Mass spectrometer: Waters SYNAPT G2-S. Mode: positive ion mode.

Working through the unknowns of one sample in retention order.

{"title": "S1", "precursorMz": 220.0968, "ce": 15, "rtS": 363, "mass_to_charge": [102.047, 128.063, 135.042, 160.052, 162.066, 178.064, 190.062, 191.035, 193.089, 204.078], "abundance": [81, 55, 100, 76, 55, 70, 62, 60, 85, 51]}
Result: Ion formula probably C12H14NO3+. Some main peaks are unassigned, so the spectrum may be mixed. The spectrum may be mixed.

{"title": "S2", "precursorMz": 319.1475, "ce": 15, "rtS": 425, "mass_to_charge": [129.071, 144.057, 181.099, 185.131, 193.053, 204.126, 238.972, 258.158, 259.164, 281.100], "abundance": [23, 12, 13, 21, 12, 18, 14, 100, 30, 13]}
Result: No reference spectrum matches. Formula: undetermined. Low-mass fragments fit 129.071 C10H9+.

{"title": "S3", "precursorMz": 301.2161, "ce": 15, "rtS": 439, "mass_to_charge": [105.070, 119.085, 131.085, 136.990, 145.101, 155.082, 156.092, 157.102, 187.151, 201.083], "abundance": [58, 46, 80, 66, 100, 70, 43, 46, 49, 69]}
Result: Ion formula probably C20H29O2+. Some main peaks are unassigned, so the spectrum may be mixed.

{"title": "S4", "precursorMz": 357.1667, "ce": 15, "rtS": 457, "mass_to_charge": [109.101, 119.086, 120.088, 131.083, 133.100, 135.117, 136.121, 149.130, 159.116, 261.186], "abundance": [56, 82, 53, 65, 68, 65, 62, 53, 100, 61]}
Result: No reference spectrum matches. Formula: undetermined. Low-mass fragments fit 119.086 C9H11+.

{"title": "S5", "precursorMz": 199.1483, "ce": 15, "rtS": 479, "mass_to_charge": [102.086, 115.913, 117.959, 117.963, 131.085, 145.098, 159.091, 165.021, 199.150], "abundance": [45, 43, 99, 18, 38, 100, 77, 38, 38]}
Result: Ion formula C15H19+; adduct and structure open. May be an in-source fragment. Some main peaks are unassigned, so the spectrum may be mixed.

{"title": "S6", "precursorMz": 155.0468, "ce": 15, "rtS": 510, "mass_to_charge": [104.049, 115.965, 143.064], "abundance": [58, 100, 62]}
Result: Ion formula probably C4H12O4P+. Some main peaks are unassigned, so the spectrum may be mixed. The spectrum may be mixed.
